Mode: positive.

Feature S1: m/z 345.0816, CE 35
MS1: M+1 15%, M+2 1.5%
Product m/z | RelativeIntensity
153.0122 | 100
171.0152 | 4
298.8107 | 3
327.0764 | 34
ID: Ion formula probably C14H17O10+. This scan alone may not settle the call. Some main peaks are unassigned, so the spectrum may be mixed. tR 14.2 min.

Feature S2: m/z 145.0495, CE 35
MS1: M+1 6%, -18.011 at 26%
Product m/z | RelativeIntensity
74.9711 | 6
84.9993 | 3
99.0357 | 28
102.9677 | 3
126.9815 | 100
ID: Ion formula probably C6H9O4+. This scan alone may not settle the call. Some main peaks are unassigned, so the spectrum may be mixed. tR 14.1 min.

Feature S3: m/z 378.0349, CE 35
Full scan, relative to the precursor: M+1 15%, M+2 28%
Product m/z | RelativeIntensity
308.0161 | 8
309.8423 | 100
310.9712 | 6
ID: Reads as inorganic or metal-containing ion. This scan alone may not settle the call. tR 14.1 min.

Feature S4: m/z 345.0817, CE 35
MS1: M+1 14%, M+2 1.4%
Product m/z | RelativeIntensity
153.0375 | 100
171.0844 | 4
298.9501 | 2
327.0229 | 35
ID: Composition C14H17O10+; not identified further. This scan alone may not settle the call. Some main peaks are unassigned, so the spectrum may be mixed. tR 14.2 min.

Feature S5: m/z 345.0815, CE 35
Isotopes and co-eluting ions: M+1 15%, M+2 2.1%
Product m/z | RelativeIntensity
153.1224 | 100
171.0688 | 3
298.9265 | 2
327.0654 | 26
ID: Ion formula probably C14H17O10+. This scan alone may not settle the call. Some main peaks are unassigned, so the spectrum may be mixed. tR 14.1 min.

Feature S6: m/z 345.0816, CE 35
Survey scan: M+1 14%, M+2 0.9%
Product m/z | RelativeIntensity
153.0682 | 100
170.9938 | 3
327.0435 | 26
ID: Ion formula probably C14H17O10+. This scan alone may not settle the call. Some main peaks are unassigned, so the spectrum may be mixed. tR 14.1 min.

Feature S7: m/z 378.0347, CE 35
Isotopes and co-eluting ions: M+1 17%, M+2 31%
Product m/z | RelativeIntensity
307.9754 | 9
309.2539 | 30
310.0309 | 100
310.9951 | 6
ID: Reads as inorganic or metal-containing ion. This scan alone may not settle the call. tR 14.1 min.

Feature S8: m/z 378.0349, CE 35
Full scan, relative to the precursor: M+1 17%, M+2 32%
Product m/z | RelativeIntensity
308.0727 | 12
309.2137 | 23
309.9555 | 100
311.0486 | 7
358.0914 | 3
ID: Reads as inorganic or metal-containing ion. This scan alone may not settle the call. tR 14.1 min.

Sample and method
Listed for the study as a whole: Jatropha curcas, blank sample
Instrument: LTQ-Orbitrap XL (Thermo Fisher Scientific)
Sample: dev stage: stage 2; tissue: fruit; organism: Jatropha curcas; isolate: KDRI2022_SE15_JC0002
Study: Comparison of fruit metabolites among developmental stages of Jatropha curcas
